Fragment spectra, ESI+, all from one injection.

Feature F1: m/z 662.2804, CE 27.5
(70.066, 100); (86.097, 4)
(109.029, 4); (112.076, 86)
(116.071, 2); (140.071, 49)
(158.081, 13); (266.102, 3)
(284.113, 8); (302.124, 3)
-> Fragments with one fitting formula: 158.081 C7H12NO3+, 140.071 C7H10NO2+, 112.076 C6H10NO+.

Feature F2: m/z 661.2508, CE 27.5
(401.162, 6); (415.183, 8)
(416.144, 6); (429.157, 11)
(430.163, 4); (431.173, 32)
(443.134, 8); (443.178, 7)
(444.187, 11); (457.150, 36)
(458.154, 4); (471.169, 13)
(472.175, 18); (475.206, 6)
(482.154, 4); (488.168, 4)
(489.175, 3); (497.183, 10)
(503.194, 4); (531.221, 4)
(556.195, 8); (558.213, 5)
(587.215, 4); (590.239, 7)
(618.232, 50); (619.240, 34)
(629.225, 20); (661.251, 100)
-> Ranked ion formulas (unconfirmed): C34H37N4O10+ 0.10.

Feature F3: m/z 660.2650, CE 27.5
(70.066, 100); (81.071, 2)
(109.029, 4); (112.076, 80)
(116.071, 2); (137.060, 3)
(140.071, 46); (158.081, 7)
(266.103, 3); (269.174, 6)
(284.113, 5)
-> Fragments with one fitting formula: 158.081 C7H12NO3+, 140.071 C7H10NO2+, 112.076 C6H10NO+.

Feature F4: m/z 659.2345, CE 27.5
(67.055, 6) C5H7+; (400.153, 6)
(422.136, 5) C22H20N3O6+; (435.145, 5) C25H23O7+
(436.154, 7); (437.163, 11) C26H21N4O3+
(450.168, 5) C24H24N3O6+; (451.184, 7) C20H27N4O8+
(465.153, 5) C21H25N2O10+; (478.163, 5) C25H24N3O7+
(480.181, 5) C30H26NO5+; (484.169, 7)
(493.189, 11) C29H25N4O4+; (508.174, 8)
(509.187, 6); (512.165, 18)
(521.181, 11) C29H29O9+; (540.194, 7)
(553.207, 18) C30H33O10+; (572.222, 12)
(581.203, 54) C32H29N4O7+ (C2H6O3 lost); (599.210, 35)
(600.217, 8); (613.230, 16) C33H33N4O8+ (CH2O2 lost)
(615.283, 7); (641.224, 100) C34H33N4O9+ (H2O lost)
(642.225, 6); (659.231, 32) C34H35N4O10+ precursor
-> [M+H]+ of C34H34N4O10, probably Cc1c(CCC(=O)O)c2cc3[nH]c(cc4nc(cc5nc(cc1[nH]2)C(=O)C5(C)CC(=O)O)C(=O)C4(C)CC(=O)O)c(C)c3CCC(=O)O. Class: Tetrapyrroles and derivatives. (p = 0.73).
Possible structures for C34H34N4O10 [M+H]+ (probability): Cc1c(CCC(=O)O)c2cc3[nH]c(cc4nc(cc5nc(cc1[nH]2)C(=O)C5(C)CC(=O)O)C(=O)C4(C)CC(=O)O)c(C)c3CCC(=O)O: 0.73; other: 0.27

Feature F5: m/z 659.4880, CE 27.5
(55.055, 27) C4H7+; (67.055, 51) C5H7+
(69.071, 25) C5H9+; (79.055, 42) C6H7+
(81.071, 64) C6H9+; (91.055, 25) C7H7+
(93.070, 62) C7H9+; (95.050, 15) C6H7O+
(95.086, 44) C7H11+; (99.081, 13) C6H11O+
(105.071, 25) C8H9+; (107.086, 29) C8H11+
(109.065, 39) C7H9O+; (109.101, 16) C8H13+
(119.086, 23) C9H11+; (121.065, 27) C8H9O+
(121.101, 18) C9H13+; (133.101, 13) C10H13+
(165.128, 55) C11H17O+; (177.127, 16) C12H17O+
(191.142, 14); (261.221, 38)
(289.216, 100) C19H29O2+; (307.227, 41) C19H31O3+
(335.258, 72) C21H35O3+; (363.253, 20)
(623.469, 16) C40H63O5+ (2 H2O lost); (641.480, 19) C40H65O6+ (H2O lost)
-> Best ion formula, uncertain: C40H67O7+. (p = 0.82).

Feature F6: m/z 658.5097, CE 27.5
(55.055, 5) C4H7+; (57.071, 55) C4H9+
(67.055, 5) C5H7+; (69.071, 9) C5H9+
(71.086, 55) C5H11+; (73.065, 6) C4H9O+
(81.071, 7) C6H9+; (83.086, 6) C6H11+
(85.102, 29) C6H13+; (87.045, 9) C4H7O2+
(89.060, 100) C4H9O2+; (95.086, 3)
(97.102, 4); (99.117, 5) C7H15+
(107.071, 2); (111.117, 4)
(113.133, 6) C8H17+; (117.091, 6) C6H13O2+
(127.149, 3); (131.070, 4) C6H11O3+
(133.086, 65) C6H13O3+; (177.112, 25) C8H17O4+
(221.139, 5) C10H21O5+; (271.264, 4)
(283.175, 3); (315.289, 5)
(459.280, 4); (641.480, 5)
-> [M+NH4]+ of C33H68O11; a weak lead is C13-Alcohol-10-ethoxylate, CCCCCCCCCCCCCOCCOCCOCCOCCOCCOCCOCCOCCOCCOCCO or something close to it. Class: Organooxygen compounds. (p = 0.53).
Possible structures for C33H68O11 [M+NH4]+ (probability): C13-Alcohol-10-ethoxylate, CCCCCCCCCCCCCOCCOCCOCCOCCOCCOCCOCCOCCOCCOCCO: 0.38; CC(C)CCCCCCCCCCOCCOCCOCCOCCOCCOCCOCCOCCOCCOCCO: 0.04; other: 0.58

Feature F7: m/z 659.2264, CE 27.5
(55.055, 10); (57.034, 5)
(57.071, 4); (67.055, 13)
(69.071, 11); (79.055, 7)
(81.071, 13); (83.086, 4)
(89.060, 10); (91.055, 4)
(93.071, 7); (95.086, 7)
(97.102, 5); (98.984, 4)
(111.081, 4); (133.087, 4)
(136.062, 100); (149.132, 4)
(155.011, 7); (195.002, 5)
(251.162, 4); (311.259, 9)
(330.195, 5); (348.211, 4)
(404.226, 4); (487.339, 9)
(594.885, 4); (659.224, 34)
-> Fragments with one fitting formula: 136.062 C5H6N5+, 95.086 C7H11+, 93.071 C7H9+, 89.060 C4H9O2+, 81.071 C6H9+, 69.071 C5H9+.

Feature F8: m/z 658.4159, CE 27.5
(55.055, 6) C4H7+; (57.034, 8) C3H5O+
(67.055, 17) C5H7+; (69.071, 4) C5H9+
(79.055, 20) C6H7+; (81.071, 100) C6H9+
(85.029, 2); (91.055, 5) C7H7+
(93.070, 13) C7H9+; (95.086, 14) C7H11+
(99.081, 5) C6H11O+; (105.070, 4)
(107.086, 8) C8H11+; (109.102, 5) C8H13+
(119.086, 4); (121.102, 7) C9H13+
(127.076, 11) C7H11O2+; (131.086, 3)
(133.101, 3); (135.117, 3)
(145.086, 6) C7H13O3+; (145.101, 3)
(147.117, 2); (201.112, 54) C10H17O4+
(243.211, 3); (261.222, 11) C18H29O+
(335.258, 42) C21H35O3+; (461.326, 15) C28H45O5+
-> Ion C34H60NO11+, likely [M+NH4]+ of C34H56O11; structure open. (p = 0.87).

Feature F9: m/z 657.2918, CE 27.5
(55.055, 20) C4H7+; (67.055, 26) C5H7+
(69.071, 17) C5H9+; (81.071, 11) C6H9+
(83.086, 12) C6H11+; (91.055, 12) C7H7+
(93.070, 13) C7H9+; (95.086, 17) C7H11+
(107.086, 11) C8H11+; (109.101, 14) C8H13+
(229.143, 13) C12H21O4+; (311.258, 16)
(421.198, 10) C21H29N2O7+; (423.217, 20) C26H31O5+
(495.238, 20); (508.246, 11) C28H34N3O6+
(509.253, 20); (510.261, 15) C28H36N3O6+
(511.270, 20); (521.250, 10)
(523.232, 10) C28H33N3O7+•; (537.248, 24)
(538.256, 13) C29H36N3O7+; (553.281, 16)
(581.279, 29); (597.269, 58)
(613.302, 84) C35H41N4O6+ (CO2 lost); (625.265, 100)
-> Ion C36H41N4O8+, likely [M+H]+ of C36H40N4O8; structure open. (p = 0.77).

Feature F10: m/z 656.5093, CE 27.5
(55.055, 25) C4H7+; (57.034, 21) C3H5O+
(57.071, 70) C4H9+; (67.055, 74) C5H7+
(69.071, 65) C5H9+; (71.050, 19) C4H7O+
(71.086, 49) C5H11+; (79.055, 52) C6H7+
(81.034, 20) C5H5O+; (81.071, 90) C6H9+
(83.086, 22) C6H11+; (85.102, 21) C6H13+
(91.055, 41) C7H7+; (93.071, 51) C7H9+
(95.050, 20) C6H7O+; (95.086, 51) C7H11+
(97.065, 75) C6H9O+; (105.070, 21) C8H9+
(107.086, 22) C8H11+; (109.065, 22) C7H9O+
(109.101, 23) C8H13+; (115.075, 22) C6H11O2+
(117.070, 23) C9H9+; (131.086, 19) C10H11+
(133.101, 16) C10H13+; (273.185, 43) C18H25O2+
(313.273, 100); (507.404, 52) C31H55O5+
-> Ion C37H70NO8+, likely [M+NH4]+ of C37H66O8; structure open. (p = 0.99).
Possible structures for C37H66O8 [M+NH4]+ (probability): CCCCCCCCCCCCCCCC(=O)OCC(O)COC(=O)CC=CCC1C(O)CC(O)C1C=CC(O)CCCCC: 0.08; Bullatalicin, CCCCCCCCCCC(O)C1CCC(C(O)CCC(O)C2CCC(CCCCCCCC(O)CC3=CC(C)OC3=O)O2)O1: 0.04; other: 0.88

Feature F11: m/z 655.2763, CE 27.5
(223.087, 7) C14H11N2O+; (227.118, 55) C14H15N2O+
(237.103, 8) C15H13N2O+; (241.097, 20) C14H13N2O2+
(241.134, 7) C15H17N2O+; (243.150, 17) C15H19N2O+
(251.082, 10) C15H11N2O2+; (253.097, 6) C15H13N2O2+
(265.097, 18) C16H13N2O2+; (266.106, 7)
(267.076, 11) C15H11N2O3+; (269.128, 29) C16H17N2O2+
(279.077, 8) C16H11N2O3+; (284.117, 6)
(293.091, 12); (294.100, 29) C17H14N2O3+•
(307.070, 10) C14H13NO7+•; (311.103, 7) C17H15N2O4+
(321.088, 6) C18H13N2O4+; (325.120, 8) C18H17N2O4+
(339.099, 7) C18H15N2O5+; (353.113, 100) C19H17N2O5+
(381.108, 48); (399.121, 7)
(413.134, 6); (595.255, 21) C34H35N4O6+ (C2H4O2 lost)
(623.249, 39); (655.276, 77) C36H39N4O8+ precursor
-> Best ion formula, uncertain: C36H39N4O8+. Class: Tetrapyrroles and derivatives. (p = 0.68).

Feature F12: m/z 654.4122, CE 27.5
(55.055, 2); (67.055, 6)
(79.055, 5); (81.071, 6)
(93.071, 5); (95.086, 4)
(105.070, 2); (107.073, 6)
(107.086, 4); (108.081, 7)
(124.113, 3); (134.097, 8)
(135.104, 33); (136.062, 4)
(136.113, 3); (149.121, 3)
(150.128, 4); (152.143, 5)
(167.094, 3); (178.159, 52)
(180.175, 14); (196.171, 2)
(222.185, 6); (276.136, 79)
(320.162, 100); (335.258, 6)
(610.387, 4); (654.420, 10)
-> Fragments with one fitting formula: 134.097 C9H12N+, 108.081 C7H10N+, 93.071 C7H9+.

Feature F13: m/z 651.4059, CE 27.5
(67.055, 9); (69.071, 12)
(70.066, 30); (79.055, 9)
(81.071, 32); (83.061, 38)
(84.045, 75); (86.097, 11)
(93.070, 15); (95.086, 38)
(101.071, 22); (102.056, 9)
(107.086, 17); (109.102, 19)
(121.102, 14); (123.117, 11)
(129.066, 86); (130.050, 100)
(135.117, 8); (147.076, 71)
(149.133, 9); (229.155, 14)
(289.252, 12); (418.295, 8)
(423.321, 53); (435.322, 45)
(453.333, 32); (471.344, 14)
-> Losses from the precursor: C6H12O6 to 471.344. Fragments with one fitting formula: 149.133 C11H17+, 147.076 C5H11N2O3+, 135.117 C10H15+, 130.050 C5H8NO3+, 129.066 C5H9N2O2+, 123.117 C9H15+, 121.102 C9H13+, 109.102 C8H13+, 107.086 C8H11+, 102.056 C4H8NO2+, 101.071 C4H9N2O+, 95.086 C7H11+, 93.070 C7H9+, 86.097 C5H12N+, 84.045 C4H6NO+, 83.061 C4H7N2+.

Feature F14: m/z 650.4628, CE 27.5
(55.055, 26) C4H7+; (57.035, 25) C3H5O+
(67.055, 88) C5H7+; (69.071, 58) C5H9+
(70.066, 28); (71.050, 26) C4H7O+
(79.055, 100) C6H7+; (81.034, 26) C5H5O+
(81.071, 99) C6H9+; (91.055, 73) C7H7+
(93.071, 85) C7H9+; (95.050, 27) C6H7O+
(95.086, 55) C7H11+; (97.065, 73) C6H9O+
(105.070, 46) C8H9+; (107.086, 48) C8H11+
(109.065, 24) C7H9O+; (109.102, 20) C8H13+
(115.076, 25) C6H11O2+; (119.086, 31) C9H11+
(121.102, 41) C9H13+; (129.070, 21) C10H9+
(131.086, 26) C10H11+; (133.101, 24) C10H13+
(145.101, 20) C11H13+; (149.097, 27) C10H13O+
(245.154, 29) C16H21O2+; (335.258, 69)
-> Best ion formula, uncertain: C37H64NO8+. (p = 0.84).

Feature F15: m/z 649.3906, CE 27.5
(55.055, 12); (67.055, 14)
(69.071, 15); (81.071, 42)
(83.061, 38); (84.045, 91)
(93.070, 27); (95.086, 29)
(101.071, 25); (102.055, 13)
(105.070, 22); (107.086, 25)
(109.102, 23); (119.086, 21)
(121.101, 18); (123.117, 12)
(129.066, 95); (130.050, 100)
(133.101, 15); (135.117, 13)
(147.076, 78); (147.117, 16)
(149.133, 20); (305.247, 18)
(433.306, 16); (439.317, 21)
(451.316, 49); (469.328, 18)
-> Losses from the precursor: C6H12O6 to 469.328. Fragments with one fitting formula: 149.133 C11H17+, 147.117 C11H15+, 147.076 C5H11N2O3+, 135.117 C10H15+, 133.101 C10H13+, 130.050 C5H8NO3+, 129.066 C5H9N2O2+, 123.117 C9H15+, 121.101 C9H13+, 119.086 C9H11+, 109.102 C8H13+, 107.086 C8H11+, 105.070 C8H9+, 102.055 C4H8NO2+, 101.071 C4H9N2O+, 95.086 C7H11+, 93.070 C7H9+, 84.045 C4H6NO+, 83.061 C4H7N2+.

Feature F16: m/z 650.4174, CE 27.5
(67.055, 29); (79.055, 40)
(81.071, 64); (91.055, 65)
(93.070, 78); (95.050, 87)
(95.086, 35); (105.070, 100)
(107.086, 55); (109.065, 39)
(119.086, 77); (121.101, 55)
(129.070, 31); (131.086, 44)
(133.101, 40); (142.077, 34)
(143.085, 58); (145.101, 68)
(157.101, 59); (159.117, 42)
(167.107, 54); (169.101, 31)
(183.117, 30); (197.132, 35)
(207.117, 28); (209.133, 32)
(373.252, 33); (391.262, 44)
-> Fragments with one fitting formula: 159.117 C12H15+, 157.101 C12H13+, 145.101 C11H13+, 143.085 C11H11+, 133.101 C10H13+, 131.086 C10H11+, 129.070 C10H9+, 121.101 C9H13+, 119.086 C9H11+, 109.065 C7H9O+, 107.086 C8H11+, 105.070 C8H9+, 95.086 C7H11+, 95.050 C6H7O+, 93.070 C7H9+, 91.055 C7H7+. Ranked ion formulas (unconfirmed): C36H61NO7P+ 0.27.

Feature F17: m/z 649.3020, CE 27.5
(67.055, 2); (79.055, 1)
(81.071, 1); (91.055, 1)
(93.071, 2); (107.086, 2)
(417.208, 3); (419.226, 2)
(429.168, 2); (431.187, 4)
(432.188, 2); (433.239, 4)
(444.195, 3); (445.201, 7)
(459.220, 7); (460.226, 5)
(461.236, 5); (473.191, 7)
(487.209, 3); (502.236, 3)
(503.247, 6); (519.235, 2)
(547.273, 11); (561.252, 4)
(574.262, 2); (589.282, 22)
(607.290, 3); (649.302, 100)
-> Losses from the precursor: C2H4O2 to 589.282, C6H10O4 to 503.247. Fragments with one fitting formula: 107.086 C8H11+, 93.071 C7H9+, 91.055 C7H7+, 67.055 C5H7+. Ranked ion formulas (unconfirmed): C38H41N4O6+ 0.08.

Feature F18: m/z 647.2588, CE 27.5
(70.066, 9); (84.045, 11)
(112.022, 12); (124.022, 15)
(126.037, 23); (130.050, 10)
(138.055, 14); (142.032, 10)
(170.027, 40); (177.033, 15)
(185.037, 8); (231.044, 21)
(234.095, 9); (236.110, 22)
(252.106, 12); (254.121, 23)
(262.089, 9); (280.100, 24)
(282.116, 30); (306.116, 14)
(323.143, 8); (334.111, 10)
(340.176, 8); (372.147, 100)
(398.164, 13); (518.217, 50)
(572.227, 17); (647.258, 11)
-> Losses from the precursor: C5H7NO3 to 518.217. Fragments with one fitting formula: 130.050 C5H8NO3+.

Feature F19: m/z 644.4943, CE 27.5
(55.055, 3); (57.071, 35) C4H9+
(67.055, 4) C5H7+; (69.071, 5) C5H9+
(69.943, 4); (71.086, 30) C5H11+
(73.066, 10) C4H9O+; (81.071, 4) C6H9+
(83.086, 3); (85.102, 18) C6H13+
(87.045, 9) C4H7O2+; (89.060, 100) C4H9O2+
(91.055, 3); (99.117, 3)
(107.071, 4); (113.133, 3)
(117.091, 6) C6H13O2+; (119.086, 3)
(130.086, 4); (131.070, 3)
(133.086, 55) C6H13O3+; (169.195, 5) C12H25+
(177.112, 25) C8H17O4+; (221.137, 4)
(257.247, 8) C16H33O2+; (301.273, 4)
(459.281, 5) C20H43O11+; (627.465, 4)
-> [M+NH4]+ of C32H66O11; a weak lead is CCCCCCCCCCCCOCCOCCOCCOCCOCCOCCOCCOCCOCCOCCO or something close to it. (p = 0.52).
Possible structures for C32H66O11 [M+NH4]+ (probability): CCCCCCCCCCCCOCCOCCOCCOCCOCCOCCOCCOCCOCCOCCO: 0.52; other: 0.48

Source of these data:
Study organism: Raphanus sativus
MS platform: Q Exactive
Dataset: Reference metabolome of Raphanus sativus, several tissues, redundant spectra removed
